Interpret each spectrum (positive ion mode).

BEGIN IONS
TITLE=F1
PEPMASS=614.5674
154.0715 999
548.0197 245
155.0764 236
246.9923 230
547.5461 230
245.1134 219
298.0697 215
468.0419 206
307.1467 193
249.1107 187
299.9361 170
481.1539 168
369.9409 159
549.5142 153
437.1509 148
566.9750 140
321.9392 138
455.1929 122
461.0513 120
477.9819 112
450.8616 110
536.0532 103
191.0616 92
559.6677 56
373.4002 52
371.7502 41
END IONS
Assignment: Ranked ion formulas (unconfirmed): C37H76NO5+ (score 0.08, explains 36%). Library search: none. Eluted at 1.0 min.

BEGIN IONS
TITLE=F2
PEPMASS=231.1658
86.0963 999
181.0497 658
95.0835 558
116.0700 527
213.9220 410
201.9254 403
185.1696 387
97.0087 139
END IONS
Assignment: Fragments with one fitting formula: 86.0963 C5H12N+. No formula scored well. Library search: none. Eluted at 1.8 min.

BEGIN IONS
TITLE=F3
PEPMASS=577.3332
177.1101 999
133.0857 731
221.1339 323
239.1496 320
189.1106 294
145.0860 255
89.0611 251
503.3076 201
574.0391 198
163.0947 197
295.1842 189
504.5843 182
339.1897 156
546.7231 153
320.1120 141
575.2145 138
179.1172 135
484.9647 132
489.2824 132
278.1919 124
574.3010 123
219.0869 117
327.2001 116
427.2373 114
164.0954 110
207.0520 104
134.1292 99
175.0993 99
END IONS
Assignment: Fragments with one fitting formula: 134.1292 C5H16N3O+, 89.0611 C4H9O2+. No formula scored well. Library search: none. Eluted at 2.8 min.

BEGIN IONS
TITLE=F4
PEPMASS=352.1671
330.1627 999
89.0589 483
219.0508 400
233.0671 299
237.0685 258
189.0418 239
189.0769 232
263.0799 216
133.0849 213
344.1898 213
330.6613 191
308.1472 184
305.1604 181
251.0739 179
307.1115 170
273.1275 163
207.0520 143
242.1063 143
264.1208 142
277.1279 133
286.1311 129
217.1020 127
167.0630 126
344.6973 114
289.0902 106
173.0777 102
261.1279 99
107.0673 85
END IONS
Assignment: Mass differences fit C2H7N to 307.1115. Fragments with one fitting formula: 89.0589 C4H9O2+. No formula scored well. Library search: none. Eluted at 2.9 min.

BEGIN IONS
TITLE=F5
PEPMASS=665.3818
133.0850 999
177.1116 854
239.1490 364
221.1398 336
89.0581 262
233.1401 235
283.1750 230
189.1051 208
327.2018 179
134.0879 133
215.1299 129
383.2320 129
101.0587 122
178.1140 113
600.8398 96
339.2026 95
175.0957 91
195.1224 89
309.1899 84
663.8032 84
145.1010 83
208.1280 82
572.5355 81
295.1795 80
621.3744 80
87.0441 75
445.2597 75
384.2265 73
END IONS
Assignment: Fragments with one fitting formula: 89.0581 C4H9O2+, 87.0441 C4H7O2+. Ranked ion formulas (unconfirmed): C36H58O9P+ (score 0.18, explains 89%). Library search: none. Eluted at 2.9 min.

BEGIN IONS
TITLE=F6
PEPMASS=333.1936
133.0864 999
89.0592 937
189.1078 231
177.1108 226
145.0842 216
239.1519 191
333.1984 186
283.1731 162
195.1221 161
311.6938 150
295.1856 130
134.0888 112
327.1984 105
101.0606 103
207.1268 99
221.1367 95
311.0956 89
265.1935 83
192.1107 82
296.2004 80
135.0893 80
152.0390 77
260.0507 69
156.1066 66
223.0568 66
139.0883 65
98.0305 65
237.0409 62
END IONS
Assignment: Fragments with one fitting formula: 139.0883 C7H11N2O+, 89.0592 C4H9O2+. No formula scored well. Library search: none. Eluted at 2.9 min.

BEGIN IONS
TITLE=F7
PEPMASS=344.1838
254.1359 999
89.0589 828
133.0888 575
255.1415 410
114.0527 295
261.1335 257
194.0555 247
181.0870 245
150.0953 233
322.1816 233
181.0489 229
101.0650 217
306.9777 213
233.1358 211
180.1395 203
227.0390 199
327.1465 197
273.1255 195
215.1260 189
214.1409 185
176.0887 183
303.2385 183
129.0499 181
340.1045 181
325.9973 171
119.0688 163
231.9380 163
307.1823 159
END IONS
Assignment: Fragments with one fitting formula: 119.0688 C5H11O3+, 89.0589 C4H9O2+. No formula scored well. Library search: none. Eluted at 2.9 min.

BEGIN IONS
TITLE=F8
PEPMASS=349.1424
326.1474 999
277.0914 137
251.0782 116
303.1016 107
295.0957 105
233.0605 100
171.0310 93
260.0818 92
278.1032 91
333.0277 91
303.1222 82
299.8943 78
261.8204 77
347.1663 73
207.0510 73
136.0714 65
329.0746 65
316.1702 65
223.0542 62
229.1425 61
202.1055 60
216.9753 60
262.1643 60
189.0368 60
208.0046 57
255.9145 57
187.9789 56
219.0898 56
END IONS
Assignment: Best ion formula, uncertain: C20H22NaO4+. Much of the strong signal is not assigned to this ion. Eluted at 3.0 min.

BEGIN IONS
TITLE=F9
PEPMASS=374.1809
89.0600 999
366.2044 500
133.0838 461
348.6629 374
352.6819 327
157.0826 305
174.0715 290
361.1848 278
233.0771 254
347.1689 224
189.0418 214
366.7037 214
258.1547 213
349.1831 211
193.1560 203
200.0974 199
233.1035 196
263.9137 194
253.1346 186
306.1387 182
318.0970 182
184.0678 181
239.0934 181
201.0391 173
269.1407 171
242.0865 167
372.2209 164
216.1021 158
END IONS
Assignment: Mass differences fit HCN to 347.1689. Fragments with one fitting formula: 89.0600 C4H9O2+. No formula scored well. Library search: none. Eluted at 3.0 min.

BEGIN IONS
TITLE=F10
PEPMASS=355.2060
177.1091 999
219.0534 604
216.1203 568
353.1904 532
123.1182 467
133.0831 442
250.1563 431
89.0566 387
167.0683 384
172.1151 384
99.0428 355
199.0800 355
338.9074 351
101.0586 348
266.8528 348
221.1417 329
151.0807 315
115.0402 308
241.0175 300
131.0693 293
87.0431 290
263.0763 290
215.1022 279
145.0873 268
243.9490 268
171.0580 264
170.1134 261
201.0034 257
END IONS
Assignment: Fragments with one fitting formula: 123.1182 C9H15+, 87.0431 C4H7O2+. No formula scored well. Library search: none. Eluted at 3.0 min.

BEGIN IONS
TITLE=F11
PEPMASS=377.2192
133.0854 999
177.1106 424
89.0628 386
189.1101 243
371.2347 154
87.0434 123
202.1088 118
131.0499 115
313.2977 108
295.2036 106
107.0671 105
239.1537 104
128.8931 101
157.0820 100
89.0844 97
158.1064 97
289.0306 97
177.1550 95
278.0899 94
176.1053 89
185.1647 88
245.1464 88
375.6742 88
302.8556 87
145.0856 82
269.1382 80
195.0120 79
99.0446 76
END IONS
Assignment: Fragments with one fitting formula: 87.0434 C4H7O2+. No formula scored well. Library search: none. Eluted at 3.0 min.

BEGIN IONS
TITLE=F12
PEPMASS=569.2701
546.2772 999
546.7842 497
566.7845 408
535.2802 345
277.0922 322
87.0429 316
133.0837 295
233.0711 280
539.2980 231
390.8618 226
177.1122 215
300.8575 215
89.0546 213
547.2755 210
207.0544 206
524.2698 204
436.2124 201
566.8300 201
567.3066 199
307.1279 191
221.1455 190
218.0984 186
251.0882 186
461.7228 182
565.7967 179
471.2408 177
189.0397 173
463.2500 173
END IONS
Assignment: Mass differences fit H2S to 535.2802. Fragments with one fitting formula: 87.0429 C4H7O2+. No formula scored well. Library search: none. Eluted at 3.5 min.

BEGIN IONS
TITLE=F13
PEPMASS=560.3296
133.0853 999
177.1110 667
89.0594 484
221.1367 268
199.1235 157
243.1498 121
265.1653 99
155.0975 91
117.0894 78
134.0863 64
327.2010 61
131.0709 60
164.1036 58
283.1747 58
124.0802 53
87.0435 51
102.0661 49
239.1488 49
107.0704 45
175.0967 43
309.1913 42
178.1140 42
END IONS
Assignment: Fragments with one fitting formula: 89.0594 C4H9O2+, 87.0435 C4H7O2+. No formula scored well. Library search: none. Eluted at 3.6 min.

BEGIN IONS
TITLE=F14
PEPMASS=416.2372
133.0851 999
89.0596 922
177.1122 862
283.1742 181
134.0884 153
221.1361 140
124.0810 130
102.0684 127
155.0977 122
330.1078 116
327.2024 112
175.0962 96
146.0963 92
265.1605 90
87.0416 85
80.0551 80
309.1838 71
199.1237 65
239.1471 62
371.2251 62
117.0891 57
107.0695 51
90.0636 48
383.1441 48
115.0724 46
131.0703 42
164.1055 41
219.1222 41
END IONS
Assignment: Fragments with one fitting formula: 107.0695 C4H11O3+, 89.0596 C4H9O2+. No formula scored well. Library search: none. Eluted at 3.6 min.

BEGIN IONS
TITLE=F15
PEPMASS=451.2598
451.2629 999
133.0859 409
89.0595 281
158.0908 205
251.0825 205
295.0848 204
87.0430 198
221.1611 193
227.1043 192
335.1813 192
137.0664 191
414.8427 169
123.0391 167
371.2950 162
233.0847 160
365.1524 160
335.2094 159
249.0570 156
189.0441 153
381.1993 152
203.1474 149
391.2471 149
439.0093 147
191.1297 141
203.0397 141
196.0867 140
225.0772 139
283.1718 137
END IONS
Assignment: Mass differences fit HPO3 to 371.2950. Fragments with one fitting formula: 89.0595 C4H9O2+, 87.0430 C4H7O2+. No formula scored well. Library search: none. Eluted at 4.1 min.

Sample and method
Organism or sample type: Homo sapiens
Acquired on: maXis
Study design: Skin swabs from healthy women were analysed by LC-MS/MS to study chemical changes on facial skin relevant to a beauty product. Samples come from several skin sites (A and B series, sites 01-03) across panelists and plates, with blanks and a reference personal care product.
This injection: material: facial skin swab; clinical group: healthy; extract: ethanol-water 1:1; method: C18 reverse phase, ESI positive, maXis
Data set: Shiseido skin samples
Keywords: skin, beauty products
MassIVE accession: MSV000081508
